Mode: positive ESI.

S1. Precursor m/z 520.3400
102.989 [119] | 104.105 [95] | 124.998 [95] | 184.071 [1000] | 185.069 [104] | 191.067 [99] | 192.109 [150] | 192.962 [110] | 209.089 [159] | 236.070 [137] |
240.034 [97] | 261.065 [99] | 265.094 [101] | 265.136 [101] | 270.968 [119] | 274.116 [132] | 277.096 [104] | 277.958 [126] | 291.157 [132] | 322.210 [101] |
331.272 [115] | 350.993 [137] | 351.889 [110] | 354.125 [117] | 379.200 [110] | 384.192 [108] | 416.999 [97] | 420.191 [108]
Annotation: Tentative composition C26H51NO7P+. Class: Glycerophospholipids. Confidence 0.79. tR 6.0 min.
Peaks:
m/z 184.071 C5H15NO4P+
m/z 261.065 C14H14O3P+
m/z 277.096 C15H18O3P+
m/z 322.210 C15H33NO4P+

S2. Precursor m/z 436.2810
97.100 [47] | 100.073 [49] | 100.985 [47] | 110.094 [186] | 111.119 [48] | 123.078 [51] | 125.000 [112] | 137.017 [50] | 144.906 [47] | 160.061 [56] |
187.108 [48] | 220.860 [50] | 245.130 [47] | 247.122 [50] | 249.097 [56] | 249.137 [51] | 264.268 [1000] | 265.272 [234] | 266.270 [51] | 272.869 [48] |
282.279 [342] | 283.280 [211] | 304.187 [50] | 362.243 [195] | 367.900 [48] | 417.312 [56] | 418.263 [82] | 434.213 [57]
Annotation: Tentative composition C21H43NO6P+. This scan alone may not settle the call. Confidence 0.79. tR 6.1 min.
Peaks:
m/z 97.100 C7H13+
m/z 125.000 C2H6O4P+
m/z 245.130 C12H22O3P+
m/z 264.268 C18H34N+
m/z 282.279 C18H36NO+
m/z 362.243 C18H37NO4P+ (loss of C3H6O2)

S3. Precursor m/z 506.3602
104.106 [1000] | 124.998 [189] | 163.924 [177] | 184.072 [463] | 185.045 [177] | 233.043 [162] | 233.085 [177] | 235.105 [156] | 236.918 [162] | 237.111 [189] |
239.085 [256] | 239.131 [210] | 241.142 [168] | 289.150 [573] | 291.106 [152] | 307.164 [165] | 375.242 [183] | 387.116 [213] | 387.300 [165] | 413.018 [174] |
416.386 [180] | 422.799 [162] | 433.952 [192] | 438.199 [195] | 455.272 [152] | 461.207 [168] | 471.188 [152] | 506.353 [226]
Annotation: Tentatively the lipid LPC 18:0 (C26H54NO7P, [M+H-H2O]+). tR 6.2 min.

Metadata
Organism: Acropora yongei
MS platform: maXis
Study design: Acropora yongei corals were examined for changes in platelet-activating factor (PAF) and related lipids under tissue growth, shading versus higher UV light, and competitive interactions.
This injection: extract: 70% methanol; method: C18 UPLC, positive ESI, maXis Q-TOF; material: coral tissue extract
Study: Coral response to environmental and endogenous stimuli
